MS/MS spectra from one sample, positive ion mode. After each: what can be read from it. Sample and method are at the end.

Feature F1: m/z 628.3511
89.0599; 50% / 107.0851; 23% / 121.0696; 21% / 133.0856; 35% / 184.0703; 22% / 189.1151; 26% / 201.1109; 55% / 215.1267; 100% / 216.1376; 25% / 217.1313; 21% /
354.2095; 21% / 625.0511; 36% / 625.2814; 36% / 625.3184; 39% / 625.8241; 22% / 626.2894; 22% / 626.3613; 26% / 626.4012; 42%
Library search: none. Formula: undetermined. By mass alone: 133.0856 C6H13O3+, 107.0851 C8H11+, 89.0599 C4H9O2+. Commonly read as 133.0856 (polyethylene glycol unit), 89.0599 (polyethylene glycol unit), though other structures fit. Observed at 4.5 min.

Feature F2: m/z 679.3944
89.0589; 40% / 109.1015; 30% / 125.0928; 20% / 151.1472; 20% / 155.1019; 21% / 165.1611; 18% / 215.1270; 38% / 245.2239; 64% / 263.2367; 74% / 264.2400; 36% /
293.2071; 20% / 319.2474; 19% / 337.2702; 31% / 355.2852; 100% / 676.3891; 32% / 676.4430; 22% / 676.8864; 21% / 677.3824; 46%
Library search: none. Formula: undetermined. Neutral losses: C12H20O10 to 355.2852. By mass alone: 151.1472 C11H19+, 89.0589 C4H9O2+. Commonly read as 89.0589 (polyethylene glycol unit), though other structures fit. Observed at 5.4 min.

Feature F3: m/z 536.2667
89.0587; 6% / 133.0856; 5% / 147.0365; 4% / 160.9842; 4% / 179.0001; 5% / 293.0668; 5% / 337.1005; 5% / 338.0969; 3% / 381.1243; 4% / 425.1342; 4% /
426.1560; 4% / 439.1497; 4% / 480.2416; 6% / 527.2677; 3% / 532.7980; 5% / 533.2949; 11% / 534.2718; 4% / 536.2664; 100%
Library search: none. Formula: undetermined. By mass alone: 133.0856 C6H13O3+, 89.0587 C4H9O2+. Commonly read as 133.0856 (polyethylene glycol unit), 89.0587 (polyethylene glycol unit), though other structures fit. Observed at 3.2 min.

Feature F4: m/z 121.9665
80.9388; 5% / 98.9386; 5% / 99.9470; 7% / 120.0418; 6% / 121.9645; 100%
Likely inorganic or metal-containing ion. Observed at 9.4 min.

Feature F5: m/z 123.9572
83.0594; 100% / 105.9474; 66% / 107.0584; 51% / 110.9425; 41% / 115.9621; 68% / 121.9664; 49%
Likely inorganic or metal-containing ion. Observed at 10.5 min.

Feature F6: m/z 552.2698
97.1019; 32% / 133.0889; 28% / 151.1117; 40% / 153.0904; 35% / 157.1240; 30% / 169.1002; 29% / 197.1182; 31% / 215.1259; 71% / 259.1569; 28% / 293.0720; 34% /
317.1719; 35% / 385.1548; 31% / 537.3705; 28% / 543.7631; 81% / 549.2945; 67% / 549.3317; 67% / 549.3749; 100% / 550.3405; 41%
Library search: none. Formula: undetermined. By mass alone: 169.1002 C13H13+, 151.1117 C10H15O+. Observed at 4.6 min.

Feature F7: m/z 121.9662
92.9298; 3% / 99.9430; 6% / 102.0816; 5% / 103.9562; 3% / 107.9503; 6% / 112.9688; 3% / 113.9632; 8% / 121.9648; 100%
Likely inorganic or metal-containing ion. Observed at 8.6 min.

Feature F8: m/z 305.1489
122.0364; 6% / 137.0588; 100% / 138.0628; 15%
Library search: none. Formula candidates: C16H21N2O4+ (68% of fragment height). The first would be C16H20N2O4 as [M+H]+. Observed at 1.5 min.

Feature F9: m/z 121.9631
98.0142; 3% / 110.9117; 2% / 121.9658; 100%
Likely inorganic or metal-containing ion. A better scan would help confirm this. Observed at 9.9 min.

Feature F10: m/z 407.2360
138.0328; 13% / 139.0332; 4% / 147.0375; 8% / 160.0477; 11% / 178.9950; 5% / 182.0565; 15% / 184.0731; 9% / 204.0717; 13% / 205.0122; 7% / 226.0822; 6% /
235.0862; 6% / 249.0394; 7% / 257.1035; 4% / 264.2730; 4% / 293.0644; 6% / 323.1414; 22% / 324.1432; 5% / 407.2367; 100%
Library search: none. Formula: undetermined. Observed at 6.4 min.

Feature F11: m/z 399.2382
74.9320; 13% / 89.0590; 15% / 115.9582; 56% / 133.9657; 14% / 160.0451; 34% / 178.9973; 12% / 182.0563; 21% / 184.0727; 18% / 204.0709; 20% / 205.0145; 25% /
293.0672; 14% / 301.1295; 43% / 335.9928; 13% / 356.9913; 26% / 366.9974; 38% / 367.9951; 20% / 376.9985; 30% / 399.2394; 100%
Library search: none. Formula: undetermined. By mass alone: 89.0590 C4H9O2+. Commonly read as 89.0590 (polyethylene glycol unit), though other structures fit. Observed at 7.0 min.

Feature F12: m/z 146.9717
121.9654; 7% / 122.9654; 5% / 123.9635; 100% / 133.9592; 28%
Likely inorganic or metal-containing ion. Observed at 9.5 min.

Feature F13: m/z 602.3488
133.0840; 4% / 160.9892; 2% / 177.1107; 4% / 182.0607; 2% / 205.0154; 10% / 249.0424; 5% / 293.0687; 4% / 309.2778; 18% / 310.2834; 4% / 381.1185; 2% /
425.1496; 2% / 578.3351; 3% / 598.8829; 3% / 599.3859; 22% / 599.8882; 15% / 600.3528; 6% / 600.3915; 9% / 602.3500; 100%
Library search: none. Formula: undetermined. Observed at 7.0 min.

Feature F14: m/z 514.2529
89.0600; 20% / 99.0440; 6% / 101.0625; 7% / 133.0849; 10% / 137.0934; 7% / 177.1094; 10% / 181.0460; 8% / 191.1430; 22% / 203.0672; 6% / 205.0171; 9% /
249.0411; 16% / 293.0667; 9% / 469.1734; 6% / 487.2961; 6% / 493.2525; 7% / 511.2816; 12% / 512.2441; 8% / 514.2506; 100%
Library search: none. Formula: undetermined. By mass alone: 99.0440 C5H7O2+, 89.0600 C4H9O2+. Commonly read as 89.0600 (polyethylene glycol unit), though other structures fit. Observed at 3.1 min.

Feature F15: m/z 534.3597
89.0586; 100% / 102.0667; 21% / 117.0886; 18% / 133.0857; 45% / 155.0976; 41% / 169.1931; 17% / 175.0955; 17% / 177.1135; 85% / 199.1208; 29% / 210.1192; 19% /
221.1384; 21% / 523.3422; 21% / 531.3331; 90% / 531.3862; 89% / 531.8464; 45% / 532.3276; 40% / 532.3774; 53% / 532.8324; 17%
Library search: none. Formula: undetermined. By mass alone: 133.0857 C6H13O3+, 89.0586 C4H9O2+. Commonly read as 133.0857 (polyethylene glycol unit), 89.0586 (polyethylene glycol unit), though other structures fit. Observed at 6.3 min.

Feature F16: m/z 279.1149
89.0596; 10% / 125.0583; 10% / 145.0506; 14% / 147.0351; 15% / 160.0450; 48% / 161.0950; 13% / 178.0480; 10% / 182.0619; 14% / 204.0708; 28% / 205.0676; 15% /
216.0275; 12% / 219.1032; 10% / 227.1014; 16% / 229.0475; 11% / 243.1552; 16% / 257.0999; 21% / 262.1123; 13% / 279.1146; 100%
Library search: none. Formula: undetermined. By mass alone: 89.0596 C4H9O2+. Commonly read as 89.0596 (polyethylene glycol unit), though other structures fit. Observed at 2.6 min.

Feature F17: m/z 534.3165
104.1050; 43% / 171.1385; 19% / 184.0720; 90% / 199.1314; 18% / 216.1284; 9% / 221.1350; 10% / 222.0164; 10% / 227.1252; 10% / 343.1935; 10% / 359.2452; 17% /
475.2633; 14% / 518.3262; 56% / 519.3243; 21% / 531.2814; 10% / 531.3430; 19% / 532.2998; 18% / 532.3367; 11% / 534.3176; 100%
Composition C26H49NO8P+; not identified further. A better scan would help confirm this. Observed at 4.8 min.

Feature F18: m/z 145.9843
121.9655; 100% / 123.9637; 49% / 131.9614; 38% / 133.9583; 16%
Likely inorganic or metal-containing ion. Observed at 10.4 min.

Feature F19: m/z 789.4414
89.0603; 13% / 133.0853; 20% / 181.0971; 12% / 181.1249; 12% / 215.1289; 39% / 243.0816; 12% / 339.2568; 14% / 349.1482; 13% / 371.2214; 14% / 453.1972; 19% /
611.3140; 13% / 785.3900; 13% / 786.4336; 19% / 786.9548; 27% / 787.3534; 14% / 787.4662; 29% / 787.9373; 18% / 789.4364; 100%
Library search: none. Formula: undetermined. By mass alone: 133.0853 C6H13O3+. Commonly read as 133.0853 (polyethylene glycol unit), though other structures fit. Observed at 4.7 min.

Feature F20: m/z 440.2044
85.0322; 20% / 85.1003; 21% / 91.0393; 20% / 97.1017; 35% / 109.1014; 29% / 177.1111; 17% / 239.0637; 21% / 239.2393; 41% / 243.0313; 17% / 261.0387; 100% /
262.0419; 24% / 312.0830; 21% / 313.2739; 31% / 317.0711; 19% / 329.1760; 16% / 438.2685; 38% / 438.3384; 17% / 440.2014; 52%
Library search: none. Formula: undetermined. By mass alone: 109.1014 C8H13+, 85.1003 C6H13+. Observed at 6.2 min.

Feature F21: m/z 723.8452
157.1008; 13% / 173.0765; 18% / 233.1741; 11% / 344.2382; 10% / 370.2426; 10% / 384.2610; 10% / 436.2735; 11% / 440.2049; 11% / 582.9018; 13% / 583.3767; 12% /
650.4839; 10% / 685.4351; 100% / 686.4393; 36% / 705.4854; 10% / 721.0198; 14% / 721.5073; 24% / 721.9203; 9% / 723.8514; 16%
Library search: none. Formula: undetermined. By mass alone: 157.1008 C12H13+. Observed at 10.2 min.

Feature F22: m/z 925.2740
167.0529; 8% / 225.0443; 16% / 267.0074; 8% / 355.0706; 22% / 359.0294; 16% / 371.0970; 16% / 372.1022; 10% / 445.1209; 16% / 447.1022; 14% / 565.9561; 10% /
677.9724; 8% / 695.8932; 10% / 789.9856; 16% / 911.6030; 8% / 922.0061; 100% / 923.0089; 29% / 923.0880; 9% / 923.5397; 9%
Likely siloxane background ion. A better scan would help confirm this. Observed at 9.7 min.

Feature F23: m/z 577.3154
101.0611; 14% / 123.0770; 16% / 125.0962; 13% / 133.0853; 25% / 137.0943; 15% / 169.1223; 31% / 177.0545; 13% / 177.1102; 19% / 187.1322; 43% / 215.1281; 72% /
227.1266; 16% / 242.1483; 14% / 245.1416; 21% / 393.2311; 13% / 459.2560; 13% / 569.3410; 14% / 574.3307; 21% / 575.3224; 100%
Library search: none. Formula: undetermined. By mass alone: 169.1223 C10H17O2+, 133.0853 C6H13O3+, 125.0962 C8H13O+. Commonly read as 133.0853 (polyethylene glycol unit), though other structures fit. Observed at 4.5 min.

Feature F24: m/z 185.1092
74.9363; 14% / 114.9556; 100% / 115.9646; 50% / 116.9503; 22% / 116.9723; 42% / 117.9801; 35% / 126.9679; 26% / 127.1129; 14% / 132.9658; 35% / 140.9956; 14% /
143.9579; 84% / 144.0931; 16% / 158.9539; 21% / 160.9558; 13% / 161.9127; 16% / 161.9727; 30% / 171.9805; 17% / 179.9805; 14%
Likely inorganic or metal-containing ion. Observed at 10.5 min.
